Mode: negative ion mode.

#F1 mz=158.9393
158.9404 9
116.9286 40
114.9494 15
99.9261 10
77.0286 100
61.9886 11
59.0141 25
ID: Likely inorganic or metal-containing ion. A better scan would help confirm this. The spectrum may be mixed. Eluted at 586 s. Energy setting: 77.

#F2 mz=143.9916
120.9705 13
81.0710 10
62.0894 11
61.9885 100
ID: Probably not a sample metabolite as such: salt cluster ion, C2H3NO5Na-. A better scan would help confirm this. Eluted at 586 s. Energy setting: 77.

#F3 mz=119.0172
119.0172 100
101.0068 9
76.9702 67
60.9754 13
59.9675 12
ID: Mass differences fit C3H6 to 76.9702. Best ion formula, uncertain: C4H7O2S-. Class: Sulfonyls. The spectrum may be mixed. Eluted at 586 s. Energy setting: 77.

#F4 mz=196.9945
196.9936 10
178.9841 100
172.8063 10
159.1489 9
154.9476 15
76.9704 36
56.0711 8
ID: Likely inorganic or metal-containing ion. Eluted at 585 s. Energy setting: 77.

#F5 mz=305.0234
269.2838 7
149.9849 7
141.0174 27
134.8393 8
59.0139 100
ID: Probably not a sample metabolite as such: salt cluster ion, C8H12O8Na3-. A better scan would help confirm this. Eluted at 587 s. Energy setting: 77.

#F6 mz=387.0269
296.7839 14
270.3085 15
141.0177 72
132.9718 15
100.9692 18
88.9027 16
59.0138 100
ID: Probably not a sample metabolite as such: salt cluster ion, C10H15O10Na4-. A better scan would help confirm this. Eluted at 588 s. Energy setting: 77.

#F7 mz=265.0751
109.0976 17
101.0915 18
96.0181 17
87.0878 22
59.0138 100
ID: Best ion formula, uncertain: C10H17O6S-. A better scan would help confirm this. Eluted at 588 s. Energy setting: 77.

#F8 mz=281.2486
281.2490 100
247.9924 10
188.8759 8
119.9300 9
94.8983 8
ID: The ion is C18H33O2-. Eluted at 585 s. Energy setting: 77.

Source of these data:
Source: Escherichia coli
MS platform: Thermo Orbitrap Exploris 240
This injection: dose: 4x MIC; strain: clinical isolate; material: bacterial cell pellet; time: 0 h
Study: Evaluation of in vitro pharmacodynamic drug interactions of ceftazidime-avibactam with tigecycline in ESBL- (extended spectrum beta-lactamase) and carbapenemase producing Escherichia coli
